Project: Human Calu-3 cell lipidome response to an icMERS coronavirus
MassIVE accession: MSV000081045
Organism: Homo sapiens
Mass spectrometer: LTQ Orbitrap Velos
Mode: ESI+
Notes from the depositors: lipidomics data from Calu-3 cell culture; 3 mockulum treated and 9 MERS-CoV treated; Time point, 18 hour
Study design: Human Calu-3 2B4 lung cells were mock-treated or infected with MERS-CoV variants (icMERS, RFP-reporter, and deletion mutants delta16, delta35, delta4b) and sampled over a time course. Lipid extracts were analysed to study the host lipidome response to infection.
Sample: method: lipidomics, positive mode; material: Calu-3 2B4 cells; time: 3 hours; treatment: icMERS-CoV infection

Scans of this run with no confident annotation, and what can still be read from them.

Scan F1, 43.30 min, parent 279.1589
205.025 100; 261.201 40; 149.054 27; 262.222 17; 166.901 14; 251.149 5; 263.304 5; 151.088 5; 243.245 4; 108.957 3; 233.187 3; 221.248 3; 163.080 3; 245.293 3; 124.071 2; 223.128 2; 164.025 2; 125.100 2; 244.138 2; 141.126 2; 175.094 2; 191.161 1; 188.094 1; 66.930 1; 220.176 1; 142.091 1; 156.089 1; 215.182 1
Ion formula C16H23O4+; adduct and structure open. A better scan would help confirm this. Some main peaks are unassigned, so the spectrum may be mixed.

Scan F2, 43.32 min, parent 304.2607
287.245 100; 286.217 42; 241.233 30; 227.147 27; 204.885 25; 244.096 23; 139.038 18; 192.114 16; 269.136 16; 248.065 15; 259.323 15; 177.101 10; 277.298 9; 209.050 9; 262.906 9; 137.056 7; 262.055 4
Ion formula C18H35NNaO+; adduct and structure open. This ion alone may not settle the call. Some main peaks are unassigned, so the spectrum may be mixed.

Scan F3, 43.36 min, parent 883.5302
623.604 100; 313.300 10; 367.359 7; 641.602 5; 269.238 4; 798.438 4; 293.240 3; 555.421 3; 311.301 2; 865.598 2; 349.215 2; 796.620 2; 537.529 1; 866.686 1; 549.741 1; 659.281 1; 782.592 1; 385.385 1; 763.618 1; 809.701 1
Ion formula C47H80O13P+; adduct and structure open. A better scan would help confirm this. Some main peaks are unassigned, so the spectrum may be mixed.

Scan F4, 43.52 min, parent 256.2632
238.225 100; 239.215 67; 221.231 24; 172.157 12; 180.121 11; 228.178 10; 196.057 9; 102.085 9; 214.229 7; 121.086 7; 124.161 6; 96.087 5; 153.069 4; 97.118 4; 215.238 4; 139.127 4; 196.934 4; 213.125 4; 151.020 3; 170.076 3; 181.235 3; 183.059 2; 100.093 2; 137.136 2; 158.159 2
Tentative composition C16H34NO+. Some main peaks are unassigned, so the spectrum may be mixed.

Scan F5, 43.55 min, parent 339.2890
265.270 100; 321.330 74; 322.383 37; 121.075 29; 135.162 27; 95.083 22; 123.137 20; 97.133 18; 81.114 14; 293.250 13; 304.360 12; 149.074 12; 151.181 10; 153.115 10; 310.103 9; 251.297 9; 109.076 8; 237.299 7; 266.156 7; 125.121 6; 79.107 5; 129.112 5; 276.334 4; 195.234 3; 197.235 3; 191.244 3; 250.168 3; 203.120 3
Ion formula C21H39O3+; adduct and structure open. A better scan would help confirm this. Some main peaks are unassigned, so the spectrum may be mixed.

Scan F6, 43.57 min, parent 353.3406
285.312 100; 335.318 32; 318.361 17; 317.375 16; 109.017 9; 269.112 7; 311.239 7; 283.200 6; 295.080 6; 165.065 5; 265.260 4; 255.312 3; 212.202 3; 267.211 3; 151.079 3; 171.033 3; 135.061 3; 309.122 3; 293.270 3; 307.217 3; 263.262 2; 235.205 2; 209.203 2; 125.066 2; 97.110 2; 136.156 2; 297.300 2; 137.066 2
Ion formula C23H45O2+; adduct and structure open. A better scan would help confirm this. Some main peaks are unassigned, so the spectrum may be mixed.

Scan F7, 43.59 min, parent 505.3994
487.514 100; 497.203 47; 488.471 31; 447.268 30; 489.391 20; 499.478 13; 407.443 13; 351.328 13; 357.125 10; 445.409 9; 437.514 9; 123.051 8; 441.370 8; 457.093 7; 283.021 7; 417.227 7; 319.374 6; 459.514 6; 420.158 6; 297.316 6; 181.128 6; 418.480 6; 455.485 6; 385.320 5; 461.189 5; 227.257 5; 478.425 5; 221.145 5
Ion formula C30H53N2O4+; adduct and structure open. A better scan would help confirm this. Some main peaks are unassigned, so the spectrum may be mixed.

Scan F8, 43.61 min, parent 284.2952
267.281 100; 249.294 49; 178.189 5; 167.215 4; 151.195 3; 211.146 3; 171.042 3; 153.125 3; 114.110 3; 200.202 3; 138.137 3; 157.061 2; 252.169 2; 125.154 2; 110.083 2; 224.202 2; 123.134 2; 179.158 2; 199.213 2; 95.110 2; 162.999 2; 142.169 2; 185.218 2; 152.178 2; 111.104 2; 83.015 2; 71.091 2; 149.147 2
Tentative composition C18H38NO+. A better scan would help confirm this. Some main peaks are unassigned, so the spectrum may be mixed.

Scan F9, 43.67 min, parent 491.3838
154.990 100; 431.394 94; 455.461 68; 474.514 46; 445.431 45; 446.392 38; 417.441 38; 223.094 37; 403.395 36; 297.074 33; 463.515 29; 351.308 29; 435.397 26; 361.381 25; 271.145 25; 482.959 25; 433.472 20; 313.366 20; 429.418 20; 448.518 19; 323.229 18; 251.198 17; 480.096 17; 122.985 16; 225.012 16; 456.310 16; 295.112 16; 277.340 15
Tentative composition C29H51N2O4+. A better scan would help confirm this. Some main peaks are unassigned, so the spectrum may be mixed.

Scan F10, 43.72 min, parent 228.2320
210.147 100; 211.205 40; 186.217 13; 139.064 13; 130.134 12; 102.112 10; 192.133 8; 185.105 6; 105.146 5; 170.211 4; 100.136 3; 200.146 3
Ion formula C14H30NO+; adduct and structure open. A better scan would help confirm this. Some main peaks are unassigned, so the spectrum may be mixed.

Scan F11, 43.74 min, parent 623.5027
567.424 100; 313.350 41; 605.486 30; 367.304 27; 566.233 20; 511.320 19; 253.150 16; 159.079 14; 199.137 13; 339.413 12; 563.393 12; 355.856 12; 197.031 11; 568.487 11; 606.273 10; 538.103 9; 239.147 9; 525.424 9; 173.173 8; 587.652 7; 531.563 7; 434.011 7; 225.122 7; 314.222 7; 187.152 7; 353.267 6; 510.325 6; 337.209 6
Tentative composition C41H67O4+. A better scan would help confirm this. Some main peaks are unassigned, so the spectrum may be mixed.

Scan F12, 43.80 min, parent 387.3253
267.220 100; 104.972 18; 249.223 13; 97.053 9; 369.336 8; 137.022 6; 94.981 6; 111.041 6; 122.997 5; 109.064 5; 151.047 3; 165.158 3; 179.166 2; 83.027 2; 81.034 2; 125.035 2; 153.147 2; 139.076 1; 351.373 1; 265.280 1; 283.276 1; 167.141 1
Ion formula C26H43O2+; adduct and structure open. A better scan would help confirm this. Some main peaks are unassigned, so the spectrum may be mixed.

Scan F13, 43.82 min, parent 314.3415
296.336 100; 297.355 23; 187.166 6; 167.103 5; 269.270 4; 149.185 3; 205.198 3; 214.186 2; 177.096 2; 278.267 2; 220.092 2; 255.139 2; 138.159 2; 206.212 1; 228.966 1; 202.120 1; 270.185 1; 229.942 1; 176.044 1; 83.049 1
Ion formula C20H44NO+; adduct and structure open. A better scan would help confirm this. Some main peaks are unassigned, so the spectrum may be mixed.

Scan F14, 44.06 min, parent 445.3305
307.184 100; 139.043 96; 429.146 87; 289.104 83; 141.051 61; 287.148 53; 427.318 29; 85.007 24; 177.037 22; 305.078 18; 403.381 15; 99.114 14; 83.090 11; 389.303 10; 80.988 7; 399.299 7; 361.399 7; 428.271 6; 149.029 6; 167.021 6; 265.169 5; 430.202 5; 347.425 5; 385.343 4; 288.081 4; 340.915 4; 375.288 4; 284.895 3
Tentative composition C28H45O4+. A better scan would help confirm this. Some main peaks are unassigned, so the spectrum may be mixed.

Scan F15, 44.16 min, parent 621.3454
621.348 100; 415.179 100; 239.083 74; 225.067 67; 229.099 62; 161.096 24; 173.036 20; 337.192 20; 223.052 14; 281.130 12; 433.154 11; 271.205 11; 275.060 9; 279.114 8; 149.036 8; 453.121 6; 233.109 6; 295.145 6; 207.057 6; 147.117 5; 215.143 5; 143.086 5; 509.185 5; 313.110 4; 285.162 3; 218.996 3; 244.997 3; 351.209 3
Tentative formulas, best first: C34H55O6P2+ (93% of fragment height). Top candidate: [M+H]+ of C34H54O6P2. Under C34H55O6P2+: fragments: 415.179 C20H33O5P2+, 337.192 C19H30O3P+, 295.145 C16H24O3P+, 281.130 C15H22O3P+, 279.114 C15H20O3P+, 275.060 C11H17O4P2+, 271.205 C19H27O+, 239.083 C12H16O3P+, 229.099 C11H18O3P+, 225.067 C11H14O3P+, 223.052 C11H12O3P+, 215.143 C15H19O+, 173.036 C7H10O3P+, 161.096 C11H13O+, 149.036 C5H10O3P+, 147.117 C11H15+, 143.086 C11H11+.

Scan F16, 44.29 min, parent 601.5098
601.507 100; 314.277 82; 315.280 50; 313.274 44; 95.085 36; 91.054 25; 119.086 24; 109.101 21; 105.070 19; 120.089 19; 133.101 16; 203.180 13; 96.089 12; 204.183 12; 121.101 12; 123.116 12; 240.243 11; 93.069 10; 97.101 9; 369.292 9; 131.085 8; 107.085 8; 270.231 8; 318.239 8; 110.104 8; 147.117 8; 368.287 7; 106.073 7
By mass alone: 147.117 C11H15+, 133.101 C10H13+, 131.085 C10H11+, 123.116 C9H15+, 121.101 C9H13+, 119.086 C9H11+, 109.101 C8H13+, 107.085 C8H11+, 105.070 C8H9+, 97.101 C7H13+, 95.085 C7H11+, 93.069 C7H9+, 91.054 C7H7+.

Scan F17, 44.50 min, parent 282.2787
282.279 100 "C18H36NO+ (precursor)"; 247.242 35 "C18H31+ loss of H2O + NH3"; 265.253 30 "C18H33O+ loss of NH3"; 97.101 13 "C7H13+"; 135.117 11 "C10H15+"; 114.091 10 "C6H12NO+"; 149.132 10 "C11H17+"; 111.117 9 "C8H15+"; 128.107 9 "C7H14NO+"; 95.085 8 "C7H11+"; 163.148 8; 109.101 7 "C8H13+"; 121.101 6 "C9H13+"; 142.123 6 "C8H16NO+"; 100.075 5 "C5H10NO+"; 123.117 5 "C9H15+"; 125.096 5 "C8H13O+"; 139.112 5 "C9H15O+"; 156.138 5 "C9H18NO+"; 111.080 5 "C7H11O+"; 177.164 5; 170.154 4 "C10H20NO+"; 191.179 4; 153.127 4 "C10H17O+"; 184.170 4 "C11H22NO+ loss of C7H14"; 97.065 3 "C6H9O+"; 137.132 3 "C10H17+"; 212.201 3 "C13H26NO+ loss of C5H10"
A weak lead: FA 18:1 amide, C18H35NO, [M+H]+.

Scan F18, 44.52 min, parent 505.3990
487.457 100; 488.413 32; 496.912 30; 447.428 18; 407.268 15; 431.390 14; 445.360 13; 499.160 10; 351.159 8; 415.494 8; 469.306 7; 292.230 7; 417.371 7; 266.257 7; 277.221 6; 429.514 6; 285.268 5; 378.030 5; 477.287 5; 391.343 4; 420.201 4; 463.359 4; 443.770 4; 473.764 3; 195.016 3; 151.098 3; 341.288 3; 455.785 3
Tentative composition C30H53N2O4+. A better scan would help confirm this.

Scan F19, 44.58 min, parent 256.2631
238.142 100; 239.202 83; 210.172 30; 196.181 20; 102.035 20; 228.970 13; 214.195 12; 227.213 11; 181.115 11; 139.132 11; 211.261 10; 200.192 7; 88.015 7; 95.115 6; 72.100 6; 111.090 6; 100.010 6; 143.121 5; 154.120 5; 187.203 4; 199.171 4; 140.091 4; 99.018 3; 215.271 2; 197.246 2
Tentative composition C16H34NO+. Some main peaks are unassigned, so the spectrum may be mixed.
